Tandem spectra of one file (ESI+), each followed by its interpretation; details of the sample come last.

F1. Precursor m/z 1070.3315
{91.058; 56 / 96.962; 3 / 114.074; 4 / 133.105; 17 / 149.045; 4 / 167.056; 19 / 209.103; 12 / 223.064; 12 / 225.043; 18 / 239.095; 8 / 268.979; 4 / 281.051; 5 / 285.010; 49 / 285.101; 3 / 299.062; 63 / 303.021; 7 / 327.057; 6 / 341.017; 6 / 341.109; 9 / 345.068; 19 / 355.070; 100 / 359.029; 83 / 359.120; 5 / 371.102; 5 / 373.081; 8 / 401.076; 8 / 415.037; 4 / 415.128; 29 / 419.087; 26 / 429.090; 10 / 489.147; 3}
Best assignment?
Reads as siloxane background ion. (p = 0.95). RT 891 s. Collision energy 27.5.

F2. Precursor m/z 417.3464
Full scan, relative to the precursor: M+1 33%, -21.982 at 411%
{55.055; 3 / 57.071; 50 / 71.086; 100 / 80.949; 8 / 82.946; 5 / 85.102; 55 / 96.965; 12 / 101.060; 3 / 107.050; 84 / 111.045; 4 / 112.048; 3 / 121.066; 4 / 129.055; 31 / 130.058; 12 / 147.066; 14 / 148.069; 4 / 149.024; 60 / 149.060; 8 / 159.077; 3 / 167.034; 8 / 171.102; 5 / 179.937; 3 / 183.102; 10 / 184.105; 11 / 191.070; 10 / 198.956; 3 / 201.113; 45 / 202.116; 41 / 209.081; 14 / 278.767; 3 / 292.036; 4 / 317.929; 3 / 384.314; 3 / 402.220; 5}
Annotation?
Tentative composition C24H46N2NaO2+. This ion alone may not settle the call. (p = 0.76). RT 1564 s. Collision energy 27.5.
Peak formulas, by exact mass: 57.071: C4H9+ | 71.086: C5H11+ | 85.102: C6H13+ | 107.050: C7H7O+ | 149.060: C9H9O2+

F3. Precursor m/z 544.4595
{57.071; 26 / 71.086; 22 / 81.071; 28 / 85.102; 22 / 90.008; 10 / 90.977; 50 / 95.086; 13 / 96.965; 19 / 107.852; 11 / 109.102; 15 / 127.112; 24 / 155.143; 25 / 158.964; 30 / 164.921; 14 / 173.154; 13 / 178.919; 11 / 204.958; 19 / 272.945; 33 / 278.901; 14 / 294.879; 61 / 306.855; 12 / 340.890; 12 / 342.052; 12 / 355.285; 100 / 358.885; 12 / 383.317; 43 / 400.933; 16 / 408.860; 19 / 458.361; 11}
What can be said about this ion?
Ion C31H62NO6+, likely [M+NH4]+ of C31H58O6; structure open. Some main peaks are unassigned, so the spectrum may be mixed. The spectrum may be mixed. RT 1979 s. Collision energy 27.5.

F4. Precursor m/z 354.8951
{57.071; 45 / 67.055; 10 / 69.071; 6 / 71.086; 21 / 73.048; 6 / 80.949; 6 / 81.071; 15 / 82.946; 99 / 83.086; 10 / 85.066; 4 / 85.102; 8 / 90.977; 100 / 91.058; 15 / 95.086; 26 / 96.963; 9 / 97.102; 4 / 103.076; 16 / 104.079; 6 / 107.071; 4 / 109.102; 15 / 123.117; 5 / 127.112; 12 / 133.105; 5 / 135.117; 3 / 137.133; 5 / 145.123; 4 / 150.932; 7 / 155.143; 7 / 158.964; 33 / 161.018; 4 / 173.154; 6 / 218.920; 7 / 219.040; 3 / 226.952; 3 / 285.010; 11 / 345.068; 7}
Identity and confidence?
Fragments with one fitting formula: 127.112 C8H15O+, 123.117 C9H15+, 109.102 C8H13+, 103.076 C5H11O2+, 95.086 C7H11+, 85.102 C6H13+, 83.086 C6H11+, 81.071 C6H9+. Formula: undetermined. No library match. The spectrum may be mixed. RT 1694 s. Collision energy 27.5.

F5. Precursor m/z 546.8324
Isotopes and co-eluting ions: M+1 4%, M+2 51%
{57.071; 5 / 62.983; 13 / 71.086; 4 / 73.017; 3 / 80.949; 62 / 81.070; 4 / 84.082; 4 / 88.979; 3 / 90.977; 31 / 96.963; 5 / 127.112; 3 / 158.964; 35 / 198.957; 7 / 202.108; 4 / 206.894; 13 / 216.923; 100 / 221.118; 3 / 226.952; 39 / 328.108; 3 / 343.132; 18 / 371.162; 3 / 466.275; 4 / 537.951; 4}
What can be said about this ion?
Reads as inorganic or metal-containing ion. (p = 0.80). RT 1564 s. Collision energy 27.5.

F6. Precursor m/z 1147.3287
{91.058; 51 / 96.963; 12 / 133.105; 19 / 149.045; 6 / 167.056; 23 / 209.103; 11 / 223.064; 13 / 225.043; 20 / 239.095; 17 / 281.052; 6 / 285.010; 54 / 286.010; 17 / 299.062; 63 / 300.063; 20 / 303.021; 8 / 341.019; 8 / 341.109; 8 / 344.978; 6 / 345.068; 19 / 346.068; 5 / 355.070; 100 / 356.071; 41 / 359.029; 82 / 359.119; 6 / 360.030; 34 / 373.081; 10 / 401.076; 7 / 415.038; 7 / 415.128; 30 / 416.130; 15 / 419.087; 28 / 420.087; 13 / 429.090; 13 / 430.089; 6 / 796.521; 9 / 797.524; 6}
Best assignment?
Reads as siloxane background ion. (p = 0.95). RT 735 s. Collision energy 27.5.

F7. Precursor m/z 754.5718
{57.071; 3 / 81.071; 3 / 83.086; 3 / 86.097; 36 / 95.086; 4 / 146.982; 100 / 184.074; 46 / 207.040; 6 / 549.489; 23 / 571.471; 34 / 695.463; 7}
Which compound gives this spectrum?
Fragments with one fitting formula: 86.097 C5H12N+. Tentative formulas, best first: C41H82NNaO7P+ 0.21. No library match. The spectrum may be mixed. RT 598 s. Collision energy 27.5.

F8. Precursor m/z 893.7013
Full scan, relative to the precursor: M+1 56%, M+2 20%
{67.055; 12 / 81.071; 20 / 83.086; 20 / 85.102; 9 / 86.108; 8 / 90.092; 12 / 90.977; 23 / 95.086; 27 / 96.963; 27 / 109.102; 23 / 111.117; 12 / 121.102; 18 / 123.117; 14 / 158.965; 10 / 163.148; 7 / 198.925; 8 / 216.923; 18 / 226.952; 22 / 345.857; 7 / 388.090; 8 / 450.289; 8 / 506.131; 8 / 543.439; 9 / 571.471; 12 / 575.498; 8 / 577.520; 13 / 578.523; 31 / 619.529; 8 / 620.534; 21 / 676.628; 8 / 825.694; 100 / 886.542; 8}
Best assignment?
Tentative composition C55H98KO6+. This ion alone may not settle the call. RT 1176 s. Collision energy 27.5.

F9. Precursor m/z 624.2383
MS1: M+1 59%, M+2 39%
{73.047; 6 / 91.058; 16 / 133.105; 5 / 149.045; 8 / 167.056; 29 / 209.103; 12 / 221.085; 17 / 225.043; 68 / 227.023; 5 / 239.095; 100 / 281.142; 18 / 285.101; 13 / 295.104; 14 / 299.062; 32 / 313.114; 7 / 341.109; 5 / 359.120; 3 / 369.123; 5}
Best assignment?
Reads as siloxane background ion. (p = 0.95). RT 754 s. Collision energy 27.5.

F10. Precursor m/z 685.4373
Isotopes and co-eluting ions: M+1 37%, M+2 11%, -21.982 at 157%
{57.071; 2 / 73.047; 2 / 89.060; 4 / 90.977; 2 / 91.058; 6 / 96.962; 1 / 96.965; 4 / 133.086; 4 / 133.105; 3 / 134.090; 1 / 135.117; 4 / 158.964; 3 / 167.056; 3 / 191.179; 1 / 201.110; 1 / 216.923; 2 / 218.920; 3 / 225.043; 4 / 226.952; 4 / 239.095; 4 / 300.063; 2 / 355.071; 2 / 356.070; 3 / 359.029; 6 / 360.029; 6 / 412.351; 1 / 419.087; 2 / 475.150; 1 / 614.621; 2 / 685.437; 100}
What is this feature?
Ion formula C42H63NaO4P+; adduct and structure open. This ion alone may not settle the call. RT 1490 s. Collision energy 27.5.

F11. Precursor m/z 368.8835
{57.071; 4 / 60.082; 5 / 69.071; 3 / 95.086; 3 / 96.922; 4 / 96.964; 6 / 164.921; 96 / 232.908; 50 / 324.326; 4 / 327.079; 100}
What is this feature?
Reads as inorganic or metal-containing ion. (p = 0.80) The spectrum may be mixed. RT 451 s. Collision energy 27.5.

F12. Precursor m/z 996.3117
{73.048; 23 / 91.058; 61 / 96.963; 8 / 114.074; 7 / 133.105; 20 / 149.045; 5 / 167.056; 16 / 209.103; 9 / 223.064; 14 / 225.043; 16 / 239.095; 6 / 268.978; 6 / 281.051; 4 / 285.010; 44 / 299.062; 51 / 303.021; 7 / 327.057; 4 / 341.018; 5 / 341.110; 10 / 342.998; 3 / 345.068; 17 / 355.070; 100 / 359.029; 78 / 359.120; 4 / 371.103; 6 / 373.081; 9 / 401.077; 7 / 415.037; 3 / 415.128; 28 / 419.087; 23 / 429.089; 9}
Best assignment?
Reads as siloxane background ion. (p = 0.95). RT 834 s. Collision energy 27.5.

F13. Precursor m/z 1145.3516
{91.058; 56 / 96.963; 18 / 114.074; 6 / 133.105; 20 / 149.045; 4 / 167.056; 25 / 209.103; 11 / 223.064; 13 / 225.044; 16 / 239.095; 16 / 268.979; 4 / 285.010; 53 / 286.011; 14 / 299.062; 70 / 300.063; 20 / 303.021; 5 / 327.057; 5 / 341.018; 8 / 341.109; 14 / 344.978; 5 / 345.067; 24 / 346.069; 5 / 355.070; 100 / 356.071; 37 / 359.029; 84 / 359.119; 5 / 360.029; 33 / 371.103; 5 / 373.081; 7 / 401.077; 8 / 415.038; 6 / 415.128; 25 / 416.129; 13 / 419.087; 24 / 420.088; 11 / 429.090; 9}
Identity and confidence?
Reads as siloxane background ion. (p = 0.95). RT 943 s. Collision energy 27.5.

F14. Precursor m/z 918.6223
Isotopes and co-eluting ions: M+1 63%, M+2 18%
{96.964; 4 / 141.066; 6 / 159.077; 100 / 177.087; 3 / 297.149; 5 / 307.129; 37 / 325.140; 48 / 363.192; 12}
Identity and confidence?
Fragments with one fitting formula: 159.077 C6H11N2O3+, 141.066 C6H9N2O2+. Formula: undetermined. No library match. RT 405 s. Collision energy 27.5.

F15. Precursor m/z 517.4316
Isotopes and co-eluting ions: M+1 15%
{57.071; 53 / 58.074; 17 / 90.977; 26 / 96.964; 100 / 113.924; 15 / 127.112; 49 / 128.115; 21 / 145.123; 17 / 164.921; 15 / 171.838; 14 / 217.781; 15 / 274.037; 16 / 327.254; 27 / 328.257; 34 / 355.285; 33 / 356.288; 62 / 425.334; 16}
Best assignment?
Ion formula C29H58NO6+; adduct and structure open. What was isolated is the M+1 isotope of that ion. RT 1978 s. Collision energy 27.5.

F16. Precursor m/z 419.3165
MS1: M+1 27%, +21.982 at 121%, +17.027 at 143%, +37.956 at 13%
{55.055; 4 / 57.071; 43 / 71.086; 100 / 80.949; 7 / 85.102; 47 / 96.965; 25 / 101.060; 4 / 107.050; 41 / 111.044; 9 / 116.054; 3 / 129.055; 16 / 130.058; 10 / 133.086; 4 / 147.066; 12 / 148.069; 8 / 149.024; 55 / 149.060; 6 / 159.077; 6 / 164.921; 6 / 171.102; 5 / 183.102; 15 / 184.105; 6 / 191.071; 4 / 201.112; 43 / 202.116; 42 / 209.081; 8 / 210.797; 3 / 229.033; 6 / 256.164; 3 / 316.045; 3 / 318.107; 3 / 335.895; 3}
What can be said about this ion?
Ion C26H43O4+, likely [M+H]+ of C26H42O4; structure open. Likely class: Benzene and substituted derivatives. (p = 0.73). RT 1216 s. Collision energy 27.5.
Structure candidates for C26H42O4 [M+H]+, most likely first: Maxacalcitol, C=C1C(=CC=C2CCCC3(C)C2CCC3C(C)OCCC(C)(C)O)CC(O)CC1O, p=0.35 | Octyl decyl phthalate, CCCCCCCCCCOC(=O)c1ccccc1C(=O)OCCCCCCCC, p=0.10 | Diisononyl phthalate, CC(C)CCCCCCOC(=O)c1ccccc1C(=O)OCCCCCCC(C)C, p=0.09 | none of these, p=0.46
Peak formulas, by exact mass: 57.071: C4H9+ | 71.086: C5H11+ | 85.102: C6H13+ | 107.050: C7H7O+ | 111.044: C6H7O2+ | 129.055: C6H9O3+ | 147.066: C6H11O4+ | 149.024: C8H5O3+ | 149.060: C9H9O2+ | 171.102: C9H15O3+ | 183.102: C10H15O3+ | 191.071: C11H11O3+ | 201.112: C10H17O4+ | 209.081: C11H13O4+

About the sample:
Organism or sample type: Homo sapiens
Mass spectrometer: Thermo Q Exactive Orbitrap
Sample: clinical group: healthy; extract: acetonitrile phase (polar lipids); material: adipose tissue; sample source: Gluteal WAT; chromatography: Reversed phase; Thermo Accucore C18 (150 x 2.1mm,2.6um); extraction phase: ACN
Study: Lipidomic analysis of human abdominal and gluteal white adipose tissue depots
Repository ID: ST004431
